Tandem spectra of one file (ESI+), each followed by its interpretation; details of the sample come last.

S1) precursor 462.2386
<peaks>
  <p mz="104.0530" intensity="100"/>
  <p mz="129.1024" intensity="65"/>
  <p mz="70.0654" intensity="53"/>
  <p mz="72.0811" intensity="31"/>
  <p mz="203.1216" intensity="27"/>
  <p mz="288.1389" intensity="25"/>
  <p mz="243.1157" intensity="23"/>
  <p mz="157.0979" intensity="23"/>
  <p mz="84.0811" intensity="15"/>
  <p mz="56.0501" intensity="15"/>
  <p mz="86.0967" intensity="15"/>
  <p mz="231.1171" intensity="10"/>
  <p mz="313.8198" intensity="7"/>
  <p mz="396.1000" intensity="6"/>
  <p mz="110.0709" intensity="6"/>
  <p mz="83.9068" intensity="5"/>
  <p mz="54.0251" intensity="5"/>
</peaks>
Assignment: Tentative composition C19H36N5O6S+. RT = 124 s.
Peak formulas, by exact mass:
- 288.1389 C12H22N3O3S+
- 243.1157 C11H19N2O2S+
- 203.1216 C9H19N2OS+
- 157.0979 C7H13N2O2+
- 129.1024 C6H13N2O+
- 110.0709 C5H8N3+
- 104.0530 C4H10NS+
- 86.0967 C5H12N+
- 84.0811 C5H10N+
- 72.0811 C4H10N+
- 70.0654 C4H8N+
- 56.0501 C3H6N+

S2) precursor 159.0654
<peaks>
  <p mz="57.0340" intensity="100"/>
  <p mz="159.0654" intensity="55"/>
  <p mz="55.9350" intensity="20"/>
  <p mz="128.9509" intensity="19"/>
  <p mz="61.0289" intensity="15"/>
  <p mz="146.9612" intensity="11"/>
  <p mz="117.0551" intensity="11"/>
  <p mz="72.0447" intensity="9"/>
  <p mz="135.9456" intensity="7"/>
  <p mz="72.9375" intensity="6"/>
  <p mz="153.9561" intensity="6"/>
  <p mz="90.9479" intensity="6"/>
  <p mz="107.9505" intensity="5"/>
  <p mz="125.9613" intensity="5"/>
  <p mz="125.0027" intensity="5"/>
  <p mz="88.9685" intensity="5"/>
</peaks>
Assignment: Tentative composition C7H11O4+. May be an in-source fragment. RT = 125 s.
Peak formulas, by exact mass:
- 159.0654 precursor
- 117.0551 C5H9O3+ (loss of C2H2O)
- 61.0289 C2H5O2+ (loss of C5H6O2)
- 57.0340 C3H5O+

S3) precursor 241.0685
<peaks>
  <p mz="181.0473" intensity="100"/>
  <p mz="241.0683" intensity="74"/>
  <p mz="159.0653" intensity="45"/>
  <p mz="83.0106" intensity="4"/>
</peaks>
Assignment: [M+Na]+ of C9H14O6; best candidate, uncertain: triacetin, CC(=O)OCC(COC(C)=O)OC(C)=O. RT = 154 s.
Structure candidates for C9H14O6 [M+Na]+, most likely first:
- 0.69 triacetin, CC(=O)OCC(COC(C)=O)OC(C)=O
- 0.31 none of these
Peak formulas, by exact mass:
- 241.0683 precursor
- 181.0473 C7H10NaO4+ (loss of C2H4O2)
- 159.0653 C7H11O4+ (loss of C2H3NaO2)
- 83.0106 C2H4NaO2+

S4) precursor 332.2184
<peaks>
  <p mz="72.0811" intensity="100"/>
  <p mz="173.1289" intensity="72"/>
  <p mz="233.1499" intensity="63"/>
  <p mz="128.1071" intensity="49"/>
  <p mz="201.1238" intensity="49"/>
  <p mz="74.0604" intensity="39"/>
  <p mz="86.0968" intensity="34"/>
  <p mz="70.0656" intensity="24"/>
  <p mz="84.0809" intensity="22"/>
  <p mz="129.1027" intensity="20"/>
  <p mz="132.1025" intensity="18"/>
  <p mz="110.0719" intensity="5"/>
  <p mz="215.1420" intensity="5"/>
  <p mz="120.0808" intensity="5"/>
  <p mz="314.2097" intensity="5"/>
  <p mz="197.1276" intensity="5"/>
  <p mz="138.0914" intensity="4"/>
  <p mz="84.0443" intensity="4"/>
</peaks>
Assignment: Ion C15H30N3O5+, likely [M+H]+ of C15H29N3O5; structure open. Likely class: Polypeptides. RT = 135 s.
Structure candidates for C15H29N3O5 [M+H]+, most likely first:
- 0.16 Val-Thr-Leu, CC(C)CC(NC(=O)C(NC(=O)C(N)C(C)C)C(C)O)C(=O)O
- 0.06 Val-Thr-Ile, CCC(C)C(NC(=O)C(NC(=O)C(N)C(C)C)C(C)O)C(=O)O
- 0.78 none of these
Peak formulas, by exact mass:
- 233.1499 C10H21N2O4+ (loss of C5H9NO)
- 201.1238 C9H17N2O3+
- 173.1289 C8H17N2O2+
- 138.0914 C8H12NO+
- 132.1025 C6H14NO2+
- 129.1027 C6H13N2O+
- 128.1071 C7H14NO+
- 120.0808 C8H10N+
- 110.0719 C5H8N3+
- 86.0968 C5H12N+
- 84.0809 C5H10N+
- 84.0443 C4H6NO+
- 74.0604 C3H8NO+
- 72.0811 C4H10N+
- 70.0656 C4H8N+

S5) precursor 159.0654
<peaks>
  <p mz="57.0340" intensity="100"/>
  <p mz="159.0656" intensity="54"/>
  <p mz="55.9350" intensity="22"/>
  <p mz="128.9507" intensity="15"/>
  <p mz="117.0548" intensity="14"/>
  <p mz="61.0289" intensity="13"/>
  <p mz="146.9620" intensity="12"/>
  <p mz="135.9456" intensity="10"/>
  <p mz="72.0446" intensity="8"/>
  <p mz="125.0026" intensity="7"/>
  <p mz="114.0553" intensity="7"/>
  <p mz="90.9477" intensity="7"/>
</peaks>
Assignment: Tentative composition C7H11O4+. May be an in-source fragment. RT = 186 s.
Peak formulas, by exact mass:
- 159.0656 precursor
- 117.0548 C5H9O3+ (loss of C2H2O)
- 61.0289 C2H5O2+ (loss of C5H6O2)
- 57.0340 C3H5O+

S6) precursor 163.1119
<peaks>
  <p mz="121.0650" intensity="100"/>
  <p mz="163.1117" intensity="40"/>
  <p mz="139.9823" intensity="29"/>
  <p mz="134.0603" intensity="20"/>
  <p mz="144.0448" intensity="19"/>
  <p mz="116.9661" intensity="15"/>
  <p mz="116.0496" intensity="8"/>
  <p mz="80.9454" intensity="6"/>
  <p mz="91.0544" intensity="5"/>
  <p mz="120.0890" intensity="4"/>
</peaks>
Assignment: Ion C11H15O+, likely [M+H]+ of C11H14O; structure open. RT = 102 s.
Structure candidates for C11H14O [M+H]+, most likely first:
- 0.44 4'-Isopropylacetophenone, CC(=O)c1ccc(C(C)C)cc1
- 0.56 none of these
Peak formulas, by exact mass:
- 163.1117 precursor
- 121.0650 C8H9O+ (loss of C3H6)
- 91.0544 C7H7+ (loss of C4H8O)

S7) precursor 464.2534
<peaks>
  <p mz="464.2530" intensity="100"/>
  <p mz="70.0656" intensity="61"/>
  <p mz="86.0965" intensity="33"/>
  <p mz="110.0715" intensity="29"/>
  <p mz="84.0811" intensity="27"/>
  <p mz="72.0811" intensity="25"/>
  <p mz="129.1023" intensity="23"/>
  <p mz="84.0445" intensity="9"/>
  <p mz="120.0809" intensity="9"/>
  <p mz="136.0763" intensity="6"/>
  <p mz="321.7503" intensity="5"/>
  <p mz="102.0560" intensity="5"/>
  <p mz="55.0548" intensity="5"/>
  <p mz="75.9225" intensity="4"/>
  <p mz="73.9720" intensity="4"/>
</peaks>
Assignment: Tentative composition C25H35N3NaO4+. This ion alone may not settle the call. RT = 160 s.
Peak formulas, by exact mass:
- 464.2530 precursor
- 136.0763 C8H10NO+
- 129.1023 C6H13N2O+
- 120.0809 C8H10N+
- 110.0715 C5H8N3+
- 102.0560 C4H8NO2+
- 86.0965 C5H12N+
- 84.0811 C5H10N+
- 84.0445 C4H6NO+
- 72.0811 C4H10N+
- 70.0656 C4H8N+
- 55.0548 C4H7+

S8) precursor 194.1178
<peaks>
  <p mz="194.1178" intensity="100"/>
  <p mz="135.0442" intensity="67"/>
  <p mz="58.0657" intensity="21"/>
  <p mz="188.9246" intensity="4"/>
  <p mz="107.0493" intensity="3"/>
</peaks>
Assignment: [M]+ of C11H16NO2; best candidate, uncertain: (4-carboxyphenyl)methyl-trimethylazanium, C[N+](C)(C)Cc1ccc(C(=O)O)cc1. RT = 110 s.
Structure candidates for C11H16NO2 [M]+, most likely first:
- 0.58 (4-carboxyphenyl)methyl-trimethylazanium, C[N+](C)(C)Cc1ccc(C(=O)O)cc1
- 0.06 (3-carboxyphenyl)methyl-trimethylazanium, C[N+](C)(C)Cc1cccc(C(=O)O)c1
- 0.36 none of these
Peak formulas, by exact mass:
- 194.1178 precursor
- 135.0442 C8H7O2+ (loss of C3H9N)
- 107.0493 C7H7O+ (loss of C4H9NO)
- 58.0657 C3H8N+

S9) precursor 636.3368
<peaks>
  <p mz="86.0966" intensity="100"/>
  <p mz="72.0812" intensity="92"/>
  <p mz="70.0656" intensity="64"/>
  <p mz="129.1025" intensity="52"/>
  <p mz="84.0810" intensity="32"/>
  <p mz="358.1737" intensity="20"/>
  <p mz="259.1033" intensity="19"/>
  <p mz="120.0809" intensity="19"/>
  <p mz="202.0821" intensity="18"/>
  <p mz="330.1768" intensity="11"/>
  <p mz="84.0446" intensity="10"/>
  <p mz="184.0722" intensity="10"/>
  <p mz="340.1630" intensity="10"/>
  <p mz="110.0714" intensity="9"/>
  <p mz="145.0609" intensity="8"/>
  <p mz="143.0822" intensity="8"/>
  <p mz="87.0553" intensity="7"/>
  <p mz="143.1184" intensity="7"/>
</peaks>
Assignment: Tentative composition C29H46N7O9+. RT = 172 s.
Peak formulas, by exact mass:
- 202.0821 C7H12N3O4+
- 184.0722 C7H10N3O3+
- 145.0609 C5H9N2O3+
- 143.1184 C7H15N2O+
- 143.0822 C6H11N2O2+
- 129.1025 C6H13N2O+
- 120.0809 C8H10N+
- 110.0714 C5H8N3+
- 87.0553 C3H7N2O+
- 86.0966 C5H12N+
- 84.0810 C5H10N+
- 84.0446 C4H6NO+
- 72.0812 C4H10N+
- 70.0656 C4H8N+

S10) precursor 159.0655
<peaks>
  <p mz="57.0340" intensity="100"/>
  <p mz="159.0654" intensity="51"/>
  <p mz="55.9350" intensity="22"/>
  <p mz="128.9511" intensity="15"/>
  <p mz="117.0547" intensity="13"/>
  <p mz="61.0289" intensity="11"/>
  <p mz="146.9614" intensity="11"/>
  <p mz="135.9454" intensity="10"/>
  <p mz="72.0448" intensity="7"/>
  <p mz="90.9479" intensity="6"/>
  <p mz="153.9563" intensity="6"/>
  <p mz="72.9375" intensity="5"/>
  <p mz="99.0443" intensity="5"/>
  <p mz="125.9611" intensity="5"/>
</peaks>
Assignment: Tentative composition C7H11O4+. May be an in-source fragment. RT = 94 s.
Peak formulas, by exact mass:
- 159.0654 precursor
- 117.0547 C5H9O3+ (loss of C2H2O)
- 99.0443 C5H7O2+ (loss of C2H4O2)
- 61.0289 C2H5O2+ (loss of C5H6O2)
- 57.0340 C3H5O+

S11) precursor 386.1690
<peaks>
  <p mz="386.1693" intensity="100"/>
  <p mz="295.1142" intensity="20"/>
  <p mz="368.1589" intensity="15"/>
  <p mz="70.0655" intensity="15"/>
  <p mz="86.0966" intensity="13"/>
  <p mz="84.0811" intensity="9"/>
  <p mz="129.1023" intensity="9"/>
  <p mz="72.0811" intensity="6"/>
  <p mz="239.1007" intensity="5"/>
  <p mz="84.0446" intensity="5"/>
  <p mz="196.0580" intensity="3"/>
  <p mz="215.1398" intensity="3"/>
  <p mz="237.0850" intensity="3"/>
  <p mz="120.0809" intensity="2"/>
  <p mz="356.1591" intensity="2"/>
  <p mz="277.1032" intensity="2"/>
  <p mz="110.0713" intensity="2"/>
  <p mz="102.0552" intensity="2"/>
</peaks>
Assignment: Tentative composition C18H25N3NaO5+. This ion alone may not settle the call. RT = 144 s.
Peak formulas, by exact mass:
- 386.1693 precursor
- 368.1589 C18H23N3NaO4+ (loss of H2O)
- 356.1591 C17H23N3NaO4+ (loss of CH2O)
- 295.1142 C11H18N3NaO5+•
- 239.1007 C9H16N2NaO4+
- 237.0850 C9H14N2NaO4+
- 215.1398 C10H19N2O3+
- 196.0580 C7H11NNaO4+
- 129.1023 C6H13N2O+
- 120.0809 C8H10N+
- 110.0713 C5H8N3+
- 102.0552 C4H8NO2+
- 86.0966 C5H12N+
- 84.0811 C5H10N+
- 84.0446 C4H6NO+
- 72.0811 C4H10N+
- 70.0655 C4H8N+

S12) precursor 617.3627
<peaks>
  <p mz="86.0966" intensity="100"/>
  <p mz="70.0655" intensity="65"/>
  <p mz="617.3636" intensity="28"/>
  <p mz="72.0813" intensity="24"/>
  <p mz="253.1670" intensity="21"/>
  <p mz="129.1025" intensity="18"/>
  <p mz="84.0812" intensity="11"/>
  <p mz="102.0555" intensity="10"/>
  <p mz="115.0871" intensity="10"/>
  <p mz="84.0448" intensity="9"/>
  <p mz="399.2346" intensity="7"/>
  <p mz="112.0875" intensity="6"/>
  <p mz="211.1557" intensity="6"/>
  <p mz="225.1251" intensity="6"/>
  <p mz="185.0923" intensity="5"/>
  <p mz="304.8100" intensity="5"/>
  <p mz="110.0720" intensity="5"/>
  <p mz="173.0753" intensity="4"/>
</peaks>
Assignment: Ion C26H49N8O9+, likely [M+H]+ of C26H48N8O9; structure open. RT = 146 s.
Peak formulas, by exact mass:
- 617.3636 precursor
- 253.1670 C12H21N4O2+
- 211.1557 C10H19N4O+
- 185.0923 C8H13N2O3+
- 129.1025 C6H13N2O+
- 115.0871 C5H11N2O+
- 112.0875 C5H10N3+
- 110.0720 C5H8N3+
- 102.0555 C4H8NO2+
- 86.0966 C5H12N+
- 84.0812 C5H10N+
- 84.0448 C4H6NO+
- 72.0813 C4H10N+
- 70.0655 C4H8N+

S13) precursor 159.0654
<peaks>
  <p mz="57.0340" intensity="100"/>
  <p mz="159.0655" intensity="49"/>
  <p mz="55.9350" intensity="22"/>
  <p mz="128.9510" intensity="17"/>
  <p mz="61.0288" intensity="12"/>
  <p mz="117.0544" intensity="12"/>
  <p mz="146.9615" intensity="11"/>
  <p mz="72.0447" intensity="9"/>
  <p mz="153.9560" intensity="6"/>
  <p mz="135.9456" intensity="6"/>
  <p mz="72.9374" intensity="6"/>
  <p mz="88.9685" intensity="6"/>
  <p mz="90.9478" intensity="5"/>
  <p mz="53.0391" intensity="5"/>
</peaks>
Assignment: Tentative composition C7H11O4+. May be an in-source fragment. RT = 156 s.
Peak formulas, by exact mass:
- 159.0655 precursor
- 117.0544 C5H9O3+ (loss of C2H2O)
- 61.0288 C2H5O2+ (loss of C5H6O2)
- 57.0340 C3H5O+
- 53.0391 C4H5+

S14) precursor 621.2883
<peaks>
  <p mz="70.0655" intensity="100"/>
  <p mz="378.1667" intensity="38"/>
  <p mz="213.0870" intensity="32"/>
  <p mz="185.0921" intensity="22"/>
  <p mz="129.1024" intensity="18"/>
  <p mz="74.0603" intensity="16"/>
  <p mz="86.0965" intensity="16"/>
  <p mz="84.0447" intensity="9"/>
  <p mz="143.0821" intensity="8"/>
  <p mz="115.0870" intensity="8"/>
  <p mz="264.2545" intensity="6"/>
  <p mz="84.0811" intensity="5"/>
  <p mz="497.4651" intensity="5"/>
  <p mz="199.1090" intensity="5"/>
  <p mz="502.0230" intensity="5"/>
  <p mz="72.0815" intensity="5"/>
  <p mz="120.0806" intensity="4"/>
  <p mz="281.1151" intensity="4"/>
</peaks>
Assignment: Tentative composition C26H42N6NaO10+. This ion alone may not settle the call. RT = 153 s.
Peak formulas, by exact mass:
- 199.1090 C12H16NaO+
- 185.0921 C8H13N2O3+
- 143.0821 C6H11N2O2+
- 129.1024 C6H13N2O+
- 120.0806 C8H10N+
- 115.0870 C5H11N2O+
- 86.0965 C5H12N+
- 84.0811 C5H10N+
- 84.0447 C4H6NO+
- 74.0603 C3H8NO+
- 72.0815 C4H10N+
- 70.0655 C4H8N+

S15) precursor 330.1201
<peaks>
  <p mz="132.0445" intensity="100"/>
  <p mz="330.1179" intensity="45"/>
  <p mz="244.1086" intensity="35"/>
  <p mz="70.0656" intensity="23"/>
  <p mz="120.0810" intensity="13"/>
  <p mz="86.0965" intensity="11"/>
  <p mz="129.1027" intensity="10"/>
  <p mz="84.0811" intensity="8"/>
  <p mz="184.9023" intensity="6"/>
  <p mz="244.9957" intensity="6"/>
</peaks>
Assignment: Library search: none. Ranked ion formulas (unconfirmed): C15H16N5O4+ (87% of fragment height). Top candidate: [M+H]+ of C15H15N5O4. If C15H16N5O4+: fragment formulas: 244.1086 C13H14N3O2+, 132.0445 C8H6NO+, 120.0810 C8H10N+, 84.0811 C5H10N+, 70.0656 C4H8N+. RT = 116 s

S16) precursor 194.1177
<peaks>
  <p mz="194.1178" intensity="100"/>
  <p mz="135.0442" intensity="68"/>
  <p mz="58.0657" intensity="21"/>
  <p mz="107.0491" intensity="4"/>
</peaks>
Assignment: [M]+ of C11H16NO2; best candidate, uncertain: (4-carboxyphenyl)methyl-trimethylazanium, C[N+](C)(C)Cc1ccc(C(=O)O)cc1. RT = 178 s.
Structure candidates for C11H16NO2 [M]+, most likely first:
- 0.58 (4-carboxyphenyl)methyl-trimethylazanium, C[N+](C)(C)Cc1ccc(C(=O)O)cc1
- 0.06 (3-carboxyphenyl)methyl-trimethylazanium, C[N+](C)(C)Cc1cccc(C(=O)O)c1
- 0.36 none of these
Peak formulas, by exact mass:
- 194.1178 precursor
- 135.0442 C8H7O2+ (loss of C3H9N)
- 107.0491 C7H7O+ (loss of C4H9NO)
- 58.0657 C3H8N+

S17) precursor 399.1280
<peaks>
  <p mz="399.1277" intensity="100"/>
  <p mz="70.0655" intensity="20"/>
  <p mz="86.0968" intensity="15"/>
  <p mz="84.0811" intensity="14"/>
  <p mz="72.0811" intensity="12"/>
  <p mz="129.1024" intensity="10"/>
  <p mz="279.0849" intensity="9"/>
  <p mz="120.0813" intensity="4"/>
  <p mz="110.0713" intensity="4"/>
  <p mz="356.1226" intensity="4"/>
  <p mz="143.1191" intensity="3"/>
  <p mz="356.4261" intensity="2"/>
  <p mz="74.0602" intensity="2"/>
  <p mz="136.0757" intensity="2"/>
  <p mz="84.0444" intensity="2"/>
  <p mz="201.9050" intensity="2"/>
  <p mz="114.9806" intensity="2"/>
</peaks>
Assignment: Likely Riboflavin, Cc1cc2nc3c(=O)[nH]c(=O)nc-3n(CC(O)C(O)C(O)CO)c2cc1C (C17H20N4O6, [M+Na]+). RT = 142 s.
Structure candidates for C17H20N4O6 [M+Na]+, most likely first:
- 0.82 Riboflavin, Cc1cc2nc3c(=O)[nH]c(=O)nc-3n(CC(O)C(O)C(O)CO)c2cc1C
- 0.18 none of these
Peak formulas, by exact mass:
- 399.1277 precursor
- 356.1226 C16H19N3NaO5+ (loss of HNCO)
- 136.0757 C8H10NO+
- 129.1024 C6H13N2O+
- 120.0813 C8H10N+
- 110.0713 C5H8N3+
- 86.0968 C5H12N+
- 84.0811 C5H10N+
- 84.0444 C4H6NO+
- 74.0602 C3H8NO+
- 72.0811 C4H10N+
- 70.0655 C4H8N+

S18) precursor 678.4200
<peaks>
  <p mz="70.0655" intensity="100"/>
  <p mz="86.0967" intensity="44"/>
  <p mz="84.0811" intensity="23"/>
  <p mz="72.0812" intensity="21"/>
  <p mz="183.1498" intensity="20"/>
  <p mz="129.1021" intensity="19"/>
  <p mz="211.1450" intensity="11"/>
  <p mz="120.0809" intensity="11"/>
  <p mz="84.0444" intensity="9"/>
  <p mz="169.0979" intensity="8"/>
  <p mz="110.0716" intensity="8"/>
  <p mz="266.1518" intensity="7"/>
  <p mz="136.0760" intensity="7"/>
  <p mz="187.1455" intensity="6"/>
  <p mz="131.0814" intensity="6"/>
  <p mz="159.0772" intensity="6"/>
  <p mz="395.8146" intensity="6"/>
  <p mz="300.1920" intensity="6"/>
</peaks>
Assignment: Tentative composition C33H56N7O8+. This ion alone may not settle the call. RT = 171 s.
Peak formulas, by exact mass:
- 300.1920 C14H26N3O4+
- 211.1450 C11H19N2O2+
- 183.1498 C10H19N2O+
- 169.0979 C8H13N2O2+
- 159.0772 C6H11N2O3+
- 136.0760 C8H10NO+
- 131.0814 C5H11N2O2+
- 129.1021 C6H13N2O+
- 120.0809 C8H10N+
- 110.0716 C5H8N3+
- 86.0967 C5H12N+
- 84.0811 C5H10N+
- 84.0444 C4H6NO+
- 72.0812 C4H10N+
- 70.0655 C4H8N+

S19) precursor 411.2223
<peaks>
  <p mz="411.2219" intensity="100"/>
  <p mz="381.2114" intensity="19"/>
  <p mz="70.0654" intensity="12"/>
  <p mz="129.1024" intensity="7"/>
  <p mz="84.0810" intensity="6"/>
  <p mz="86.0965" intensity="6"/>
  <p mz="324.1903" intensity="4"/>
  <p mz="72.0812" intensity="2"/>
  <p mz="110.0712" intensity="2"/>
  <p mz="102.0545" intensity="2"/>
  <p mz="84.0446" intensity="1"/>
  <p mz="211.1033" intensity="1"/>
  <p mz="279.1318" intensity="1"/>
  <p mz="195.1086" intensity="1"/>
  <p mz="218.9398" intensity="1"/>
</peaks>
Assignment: Tentative composition C17H32N4NaO6+. RT = 127 s.
Peak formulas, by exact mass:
- 411.2219 precursor
- 381.2114 C16H30N4NaO5+ (loss of CH2O)
- 324.1903 C14H27N3NaO4+ (loss of C3H5NO2)
- 279.1318 C12H20N2NaO4+
- 211.1033 C5H15N4O5+
- 195.1086 C5H15N4O4+
- 129.1024 C6H13N2O+
- 110.0712 C5H8N3+
- 102.0545 C4H8NO2+
- 86.0965 C5H12N+
- 84.0810 C5H10N+
- 84.0446 C4H6NO+
- 72.0812 C4H10N+
- 70.0654 C4H8N+

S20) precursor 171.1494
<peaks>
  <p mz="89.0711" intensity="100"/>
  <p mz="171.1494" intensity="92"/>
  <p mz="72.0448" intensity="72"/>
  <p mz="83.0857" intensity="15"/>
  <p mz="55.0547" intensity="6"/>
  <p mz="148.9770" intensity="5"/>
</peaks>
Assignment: Ion C9H19N2O+, likely [M+H]+ of C9H18N2O; structure open. RT = 99 s.
Structure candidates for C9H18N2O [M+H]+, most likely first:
- 0.28 3-Cyclohexyl-1,1-dimethylurea, CN(C)C(=O)NC1CCCCC1
- 0.72 none of these
Peak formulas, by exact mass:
- 171.1494 precursor
- 89.0711 C3H9N2O+ (loss of C6H10)
- 83.0857 C6H11+ (loss of C3H8N2O)
- 72.0448 C3H6NO+ (loss of C6H13N)
- 55.0547 C4H7+

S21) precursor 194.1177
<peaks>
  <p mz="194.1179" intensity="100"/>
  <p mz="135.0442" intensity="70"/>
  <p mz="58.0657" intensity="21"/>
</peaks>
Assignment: [M]+ of C11H16NO2; best candidate, uncertain: (4-carboxyphenyl)methyl-trimethylazanium, C[N+](C)(C)Cc1ccc(C(=O)O)cc1. RT = 146 s.
Structure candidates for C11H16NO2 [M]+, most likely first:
- 0.58 (4-carboxyphenyl)methyl-trimethylazanium, C[N+](C)(C)Cc1ccc(C(=O)O)cc1
- 0.06 (3-carboxyphenyl)methyl-trimethylazanium, C[N+](C)(C)Cc1cccc(C(=O)O)c1
- 0.36 none of these
Peak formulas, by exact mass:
- 194.1179 precursor
- 135.0442 C8H7O2+ (loss of C3H9N)
- 58.0657 C3H8N+

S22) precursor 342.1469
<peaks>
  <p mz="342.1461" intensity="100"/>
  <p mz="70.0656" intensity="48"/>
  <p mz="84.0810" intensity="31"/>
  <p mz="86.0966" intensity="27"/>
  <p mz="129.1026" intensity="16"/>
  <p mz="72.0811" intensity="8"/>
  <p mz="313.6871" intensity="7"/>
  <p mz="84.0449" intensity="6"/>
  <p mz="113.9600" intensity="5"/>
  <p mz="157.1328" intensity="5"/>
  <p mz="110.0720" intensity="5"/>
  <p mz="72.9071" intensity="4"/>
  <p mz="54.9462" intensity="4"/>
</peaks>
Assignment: Tentative composition C13H25N3NaO4S+. This ion alone may not settle the call. RT = 136 s.
Peak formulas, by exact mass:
- 342.1461 precursor
- 157.1328 C8H17N2O+
- 129.1026 C6H13N2O+
- 110.0720 C5H8N3+
- 86.0966 C5H12N+
- 84.0810 C5H10N+
- 84.0449 C4H6NO+
- 72.0811 C4H10N+
- 70.0656 C4H8N+

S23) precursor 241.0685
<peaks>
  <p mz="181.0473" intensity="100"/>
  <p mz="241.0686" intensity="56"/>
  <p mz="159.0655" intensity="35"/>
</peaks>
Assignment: [M+Na]+ of C9H14O6; best candidate, uncertain: triacetin, CC(=O)OCC(COC(C)=O)OC(C)=O. Likely class: Glycerolipids. RT = 124 s.
Structure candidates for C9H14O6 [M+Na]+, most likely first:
- 0.69 triacetin, CC(=O)OCC(COC(C)=O)OC(C)=O
- 0.31 none of these
Peak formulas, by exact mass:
- 241.0686 precursor
- 181.0473 C7H10NaO4+ (loss of C2H4O2)
- 159.0655 C7H11O4+ (loss of C2H3NaO2)

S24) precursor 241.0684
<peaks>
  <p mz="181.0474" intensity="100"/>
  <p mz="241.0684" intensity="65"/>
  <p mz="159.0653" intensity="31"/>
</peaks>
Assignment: [M+Na]+ of C9H14O6; best candidate, uncertain: triacetin, CC(=O)OCC(COC(C)=O)OC(C)=O. RT = 185 s.
Structure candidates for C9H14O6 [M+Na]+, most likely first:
- 0.55 triacetin, CC(=O)OCC(COC(C)=O)OC(C)=O
- 0.07 dimethyl 3-acetyloxypentanedioate, COC(=O)CC(CC(=O)OC)OC(C)=O
- 0.38 none of these
Peak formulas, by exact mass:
- 241.0684 precursor
- 181.0474 C7H10NaO4+ (loss of C2H4O2)
- 159.0653 C7H11O4+ (loss of C2H3NaO2)

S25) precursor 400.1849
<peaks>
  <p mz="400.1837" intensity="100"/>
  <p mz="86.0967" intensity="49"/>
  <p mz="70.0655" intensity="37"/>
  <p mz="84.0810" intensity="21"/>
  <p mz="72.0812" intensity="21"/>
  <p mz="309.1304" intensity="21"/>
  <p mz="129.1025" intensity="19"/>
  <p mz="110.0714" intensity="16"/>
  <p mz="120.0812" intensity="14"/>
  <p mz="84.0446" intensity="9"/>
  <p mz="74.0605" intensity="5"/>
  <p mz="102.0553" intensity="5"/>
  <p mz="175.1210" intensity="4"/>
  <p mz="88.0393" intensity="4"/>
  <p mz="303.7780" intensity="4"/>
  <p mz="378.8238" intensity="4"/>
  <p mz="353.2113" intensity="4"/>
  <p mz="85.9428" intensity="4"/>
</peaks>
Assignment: Tentative composition C19H27N3NaO5+. This scan alone may not settle the call. RT = 156 s.
Peak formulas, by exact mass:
- 400.1837 precursor
- 309.1304 C12H20N3NaO5+•
- 175.1210 C9H16N2Na+
- 129.1025 C6H13N2O+
- 120.0812 C8H10N+
- 110.0714 C5H8N3+
- 102.0553 C4H8NO2+
- 88.0393 C3H6NO2+
- 86.0967 C5H12N+
- 84.0810 C5H10N+
- 84.0446 C4H6NO+
- 74.0605 C3H8NO+
- 72.0812 C4H10N+
- 70.0655 C4H8N+

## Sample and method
Organism: Mus musculus
Acquired on: Q Exactive
Extract: methanol-water (1:1)
Method: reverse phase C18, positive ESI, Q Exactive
Material: colon
Dataset: ABX 3D Mouse Plates 1-16
Repository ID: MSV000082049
